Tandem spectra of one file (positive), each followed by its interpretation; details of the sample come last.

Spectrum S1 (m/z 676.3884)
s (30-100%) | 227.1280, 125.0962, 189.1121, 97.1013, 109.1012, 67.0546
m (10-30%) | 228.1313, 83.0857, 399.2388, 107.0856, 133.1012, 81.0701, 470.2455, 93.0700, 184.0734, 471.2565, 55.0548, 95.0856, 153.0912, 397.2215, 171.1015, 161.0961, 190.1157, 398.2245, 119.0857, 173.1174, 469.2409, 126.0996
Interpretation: By mass alone: 173.1174 C9H17O3+, 133.1012 C10H13+, 125.0962 C8H13O+, 119.0857 C9H11+, 109.1012 C8H13+, 107.0856 C8H11+, 97.1013 C7H13+, 95.0856 C7H11+, 93.0700 C7H9+, 83.0857 C6H11+, 81.0701 C6H9+, 67.0546 C5H7+, 55.0548 C4H7+. Retention time: 4.9 min.

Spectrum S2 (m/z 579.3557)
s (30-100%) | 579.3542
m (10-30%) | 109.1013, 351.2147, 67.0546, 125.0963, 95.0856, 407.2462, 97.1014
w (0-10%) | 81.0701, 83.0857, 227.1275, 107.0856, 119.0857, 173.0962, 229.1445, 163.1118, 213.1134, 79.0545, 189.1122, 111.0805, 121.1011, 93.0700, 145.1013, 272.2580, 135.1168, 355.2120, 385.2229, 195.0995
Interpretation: By mass alone: 163.1118 C11H15O+, 145.1013 C11H13+, 135.1168 C10H15+, 125.0963 C8H13O+, 121.1011 C9H13+, 119.0857 C9H11+, 111.0805 C7H11O+, 109.1013 C8H13+, 107.0856 C8H11+, 97.1014 C7H13+, 95.0856 C7H11+, 93.0700 C7H9+, 83.0857 C6H11+, 81.0701 C6H9+, 79.0545 C6H7+, 67.0546 C5H7+. Retention time: 4.9 min.

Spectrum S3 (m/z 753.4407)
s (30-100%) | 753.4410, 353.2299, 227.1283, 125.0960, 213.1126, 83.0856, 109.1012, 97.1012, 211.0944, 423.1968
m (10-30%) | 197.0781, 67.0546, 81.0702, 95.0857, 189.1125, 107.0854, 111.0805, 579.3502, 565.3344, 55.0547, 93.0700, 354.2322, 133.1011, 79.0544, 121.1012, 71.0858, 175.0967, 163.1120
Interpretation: C38H66NaO13+; most likely C38H66O13 as [M+Na]+. No structure assigned. Another ion of the same compound would help confirm this. Estimated probability 0.72. Retention time: 5.0 min.
Peak assignments: 753.4410 C38H66NaO13+ (precursor); 423.1968 C20H32NaO8+; 353.2299 C18H34NaO5+; 227.1283 C12H19O4+; 213.1126 C11H17O4+; 211.0944 C9H16NaO4+; 197.0781 C8H14NaO4+; 189.1125 C9H17O4+; 175.0967 C8H15O4+; 163.1120 C11H15O+; 133.1011 C10H13+; 125.0960 C8H13O+; 121.1012 C9H13+; 111.0805 C7H11O+; 109.1012 C8H13+; 107.0854 C8H11+; 97.1012 C7H13+; 95.0857 C7H11+; 93.0700 C7H9+; 83.0856 C6H11+; 81.0702 C6H9+; 79.0544 C6H7+; 71.0858 C5H11+; 67.0546 C5H7+; 55.0547 C4H7+

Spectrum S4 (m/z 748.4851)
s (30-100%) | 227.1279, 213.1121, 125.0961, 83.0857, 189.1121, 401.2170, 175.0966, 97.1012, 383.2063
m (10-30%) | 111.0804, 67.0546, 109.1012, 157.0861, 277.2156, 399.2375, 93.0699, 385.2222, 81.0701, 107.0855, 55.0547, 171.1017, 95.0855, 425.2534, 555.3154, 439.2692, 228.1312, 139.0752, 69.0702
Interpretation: C38H70NO13+; most likely C38H66O13 as [M+NH4]+. No structure assigned. Estimated probability 0.77. Retention time: 4.9 min.
Peak assignments: 439.2692 C24H39O7+; 425.2534 C23H37O7+; 401.2170 C20H33O8+; 399.2375 C21H35O7+; 385.2222 C20H33O7+; 383.2063 C20H31O7+; 277.2156 C18H29O2+; 227.1279 C12H19O4+; 213.1121 C11H17O4+; 189.1121 C9H17O4+; 175.0966 C8H15O4+; 171.1017 C9H15O3+; 157.0861 C8H13O3+; 139.0752 C8H11O2+; 125.0961 C8H13O+; 111.0804 C7H11O+; 109.1012 C8H13+; 107.0855 C8H11+; 97.1012 C7H13+; 95.0855 C7H11+; 93.0699 C7H9+; 83.0857 C6H11+; 81.0701 C6H9+; 69.0702 C5H9+; 67.0546 C5H7+; 55.0547 C4H7+

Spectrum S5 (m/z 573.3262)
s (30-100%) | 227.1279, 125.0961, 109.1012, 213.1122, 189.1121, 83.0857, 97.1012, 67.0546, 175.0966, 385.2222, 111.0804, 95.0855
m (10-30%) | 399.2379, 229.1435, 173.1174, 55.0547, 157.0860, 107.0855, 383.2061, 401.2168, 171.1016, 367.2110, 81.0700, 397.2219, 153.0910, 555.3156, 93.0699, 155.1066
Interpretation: Ranked ion formulas (unconfirmed): C29H49O11+ (100% of fragment height). Assuming C29H49O11+: fragments: 555.3156 C29H47O10+, 401.2168 C20H33O8+, 399.2379 C21H35O7+, 397.2219 C21H33O7+, 385.2222 C20H33O7+, 383.2061 C20H31O7+, 367.2110 C20H31O6+, 229.1435 C12H21O4+, 227.1279 C12H19O4+, 213.1122 C11H17O4+, 189.1121 C9H17O4+, 175.0966 C8H15O4+, 173.1174 C9H17O3+, 171.1016 C9H15O3+, 157.0860 C8H13O3+, 155.1066 C9H15O2+, 153.0910 C9H13O2+, 125.0961 C8H13O+, 111.0804 C7H11O+, 109.1012 C8H13+, 107.0855 C8H11+, 97.1012 C7H13+, 95.0855 C7H11+, 93.0699 C7H9+, 83.0857 C6H11+, 81.0700 C6H9+, 67.0546 C5H7+, 55.0547 C4H7+. Mass differences fit H2O to 555.3156. Retention time: 4.9 min.

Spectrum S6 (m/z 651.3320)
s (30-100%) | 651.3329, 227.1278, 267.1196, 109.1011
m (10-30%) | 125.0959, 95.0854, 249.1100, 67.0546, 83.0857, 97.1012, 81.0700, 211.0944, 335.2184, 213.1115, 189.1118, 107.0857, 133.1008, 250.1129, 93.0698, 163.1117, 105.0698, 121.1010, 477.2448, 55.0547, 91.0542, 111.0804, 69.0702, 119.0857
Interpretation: By mass alone: 133.1008 C10H13+, 121.1010 C9H13+, 119.0857 C9H11+, 111.0804 C7H11O+, 109.1011 C8H13+, 107.0857 C8H11+, 105.0698 C8H9+, 97.1012 C7H13+, 95.0854 C7H11+, 93.0698 C7H9+, 91.0542 C7H7+, 83.0857 C6H11+, 81.0700 C6H9+, 69.0702 C5H9+, 67.0546 C5H7+, 55.0547 C4H7+. Retention time: 4.9 min.

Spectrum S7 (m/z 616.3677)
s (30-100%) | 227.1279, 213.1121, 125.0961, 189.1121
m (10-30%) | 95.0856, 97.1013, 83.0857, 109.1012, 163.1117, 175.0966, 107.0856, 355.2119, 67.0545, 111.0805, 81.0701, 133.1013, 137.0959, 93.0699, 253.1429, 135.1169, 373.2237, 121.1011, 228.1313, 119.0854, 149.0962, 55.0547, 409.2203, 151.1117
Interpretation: Tentative composition C31H54NO11+. Another ion of the same compound would help confirm this. Estimated probability 0.51. Retention time: 4.9 min.
Peak assignments: 409.2203 C22H33O7+; 373.2237 C19H33O7+; 355.2119 C19H31O6+; 253.1429 C14H21O4+; 227.1279 C12H19O4+; 213.1121 C11H17O4+; 189.1121 C9H17O4+; 175.0966 C8H15O4+; 163.1117 C11H15O+; 151.1117 C10H15O+; 149.0962 C10H13O+; 137.0959 C9H13O+; 135.1169 C10H15+; 133.1013 C10H13+; 125.0961 C8H13O+; 121.1011 C9H13+; 119.0854 C9H11+; 111.0805 C7H11O+; 109.1012 C8H13+; 107.0856 C8H11+; 97.1013 C7H13+; 95.0856 C7H11+; 93.0699 C7H9+; 83.0857 C6H11+; 81.0701 C6H9+; 67.0545 C5H7+; 55.0547 C4H7+

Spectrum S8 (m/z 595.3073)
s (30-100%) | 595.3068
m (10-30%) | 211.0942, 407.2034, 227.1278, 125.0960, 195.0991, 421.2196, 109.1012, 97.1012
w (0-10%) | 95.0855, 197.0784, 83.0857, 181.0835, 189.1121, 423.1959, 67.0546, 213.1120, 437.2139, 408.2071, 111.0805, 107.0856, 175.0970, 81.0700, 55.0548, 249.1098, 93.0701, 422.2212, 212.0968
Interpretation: By mass alone: 111.0805 C7H11O+, 109.1012 C8H13+, 107.0856 C8H11+, 97.1012 C7H13+, 95.0855 C7H11+, 93.0701 C7H9+, 83.0857 C6H11+, 81.0700 C6H9+, 67.0546 C5H7+, 55.0548 C4H7+. Retention time: 4.9 min.

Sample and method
Organism or sample type: Mus musculus
MS platform: Q Exactive
Preparation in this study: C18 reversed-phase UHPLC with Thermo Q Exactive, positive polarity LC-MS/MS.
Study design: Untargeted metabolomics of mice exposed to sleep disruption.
Sample: method: C18 reversed-phase UHPLC, positive mode, Q Exactive; strain: C57BL/6N; treatment: sleep disruption (group not specified)
Title: ONR MouseStudy
Repository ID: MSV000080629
